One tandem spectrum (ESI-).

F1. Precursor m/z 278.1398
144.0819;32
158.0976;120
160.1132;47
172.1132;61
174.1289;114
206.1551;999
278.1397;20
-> [M-H]- of C15H21NO4; a weak lead is Metolachlor OA, CCc1cccc(C)c1N(C(=O)C(=O)O)C(C)COC or something close to it. Estimated probability 0.58.
Peak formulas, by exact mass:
  158.0976 = C11H12N-
  160.1132 = C11H14N-
  172.1132 = C12H14N-
  174.1289 = C12H16N-
  206.1551 = C13H20NO- loss of C2O3
  278.1397 = C15H20NO4- (precursor)
Ranked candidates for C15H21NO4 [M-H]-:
  0.33 Metolachlor OA, CCc1cccc(C)c1N(C(=O)C(=O)O)C(C)COC
  0.67 none of these
